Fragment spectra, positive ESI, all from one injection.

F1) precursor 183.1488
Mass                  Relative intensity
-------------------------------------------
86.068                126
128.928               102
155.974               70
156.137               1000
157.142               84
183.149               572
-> Likely formula C10H18N2O ([M+H]+, ion C10H19N2O+). Estimated probability 0.90. RT 6.4 min.

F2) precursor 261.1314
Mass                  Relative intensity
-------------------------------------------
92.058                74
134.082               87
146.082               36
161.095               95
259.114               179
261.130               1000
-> Unknown. RT 8.0 min.

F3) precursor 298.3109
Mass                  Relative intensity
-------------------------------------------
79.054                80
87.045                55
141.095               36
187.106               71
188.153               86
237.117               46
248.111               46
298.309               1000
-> Best ion formula, uncertain: C19H40NO+. RT 6.8 min.

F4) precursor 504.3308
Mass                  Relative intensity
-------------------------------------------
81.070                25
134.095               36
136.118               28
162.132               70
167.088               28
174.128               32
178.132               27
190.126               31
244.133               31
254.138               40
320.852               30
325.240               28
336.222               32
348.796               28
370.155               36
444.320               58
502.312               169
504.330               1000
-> No annotation. RT 5.8 min.

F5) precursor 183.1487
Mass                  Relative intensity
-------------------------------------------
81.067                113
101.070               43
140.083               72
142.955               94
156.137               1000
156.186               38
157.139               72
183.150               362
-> Best ion formula, uncertain: C10H19N2O+. Estimated probability 0.52. RT 8.5 min.

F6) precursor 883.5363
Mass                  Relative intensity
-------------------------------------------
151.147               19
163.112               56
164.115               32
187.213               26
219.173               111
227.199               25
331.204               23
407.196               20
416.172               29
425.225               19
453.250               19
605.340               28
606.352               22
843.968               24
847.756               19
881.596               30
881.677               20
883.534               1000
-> Unassigned. RT 7.0 min.

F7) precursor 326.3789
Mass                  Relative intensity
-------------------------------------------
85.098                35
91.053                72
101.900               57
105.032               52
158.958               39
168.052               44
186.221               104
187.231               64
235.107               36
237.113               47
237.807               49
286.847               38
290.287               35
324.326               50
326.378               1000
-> The ion is C22H48N+. RT 6.0 min.

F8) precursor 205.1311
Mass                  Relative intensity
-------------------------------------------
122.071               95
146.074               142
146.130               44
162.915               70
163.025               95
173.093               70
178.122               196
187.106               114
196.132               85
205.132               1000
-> Best ion formula, uncertain: C10H18N2NaO+. This ion alone may not settle the call. RT 6.4 min.

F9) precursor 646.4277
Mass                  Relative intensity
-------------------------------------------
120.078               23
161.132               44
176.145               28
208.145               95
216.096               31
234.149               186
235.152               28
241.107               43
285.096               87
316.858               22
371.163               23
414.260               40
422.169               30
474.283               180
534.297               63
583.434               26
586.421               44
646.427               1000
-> Unknown. RT 6.5 min.

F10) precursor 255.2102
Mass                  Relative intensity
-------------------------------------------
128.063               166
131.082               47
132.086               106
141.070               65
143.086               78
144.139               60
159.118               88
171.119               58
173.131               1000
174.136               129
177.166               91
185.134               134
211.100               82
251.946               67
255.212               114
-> The ion is C19H27+. A better scan would help confirm this. Estimated probability 0.92. RT 5.2 min.
Possible structures (probability): C=C1CCCC2(C)c3ccc(C(C)C)cc3CCC12 as [M+H]+, p=0.29; 18-Norabieta-8,11,13-trien-4-ol, CC(C)c1ccc2c(c1)CCC1C(C)(O)CCCC21C as [M+H-H2O]+, p=0.23; C=C1CCC(C)C2c3ccc(C(C)C)cc3CCC12 as [M+H]+, p=0.05; CC1=CCC2(C)c3ccc(C(C)C)cc3CCC2C1 as [M+H]+, p=0.04; none of these, p=0.39

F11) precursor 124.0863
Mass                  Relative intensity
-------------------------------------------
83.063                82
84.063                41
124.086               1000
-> The ion is C6H10N3+. A better scan would help confirm this. RT 5.7 min.

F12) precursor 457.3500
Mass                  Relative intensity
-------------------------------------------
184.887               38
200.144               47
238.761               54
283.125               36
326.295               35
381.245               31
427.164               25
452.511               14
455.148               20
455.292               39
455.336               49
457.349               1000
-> Best ion formula, uncertain: C24H50NaO6+. This ion alone may not settle the call. RT 5.5 min.

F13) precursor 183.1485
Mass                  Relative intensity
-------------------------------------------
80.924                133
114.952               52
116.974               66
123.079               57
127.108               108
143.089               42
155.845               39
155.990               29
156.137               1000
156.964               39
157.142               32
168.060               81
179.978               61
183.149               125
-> Candidate ion formulas, none certain: C10H19N2O+ (score 0.08, explains 26%). Losses from the precursor: HCN to 156.137. RT 5.3 min.

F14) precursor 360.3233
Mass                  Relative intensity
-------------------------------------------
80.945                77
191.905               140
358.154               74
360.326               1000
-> The ion is C22H43NNaO+. This ion alone may not settle the call. RT 7.4 min.

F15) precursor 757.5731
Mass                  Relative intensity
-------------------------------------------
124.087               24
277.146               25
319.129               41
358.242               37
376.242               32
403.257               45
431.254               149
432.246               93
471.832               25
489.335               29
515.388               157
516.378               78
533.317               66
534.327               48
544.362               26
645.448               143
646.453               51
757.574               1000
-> Best ion formula, uncertain: C43H78N2NaO7+. This ion alone may not settle the call. Estimated probability 0.73. RT 8.4 min.

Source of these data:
Instrument: maXis
Method: RP C18 LC-MS/MS positive, maXis qTOF
Run type: blank
Study: AMG 500 antibiotics 09222016
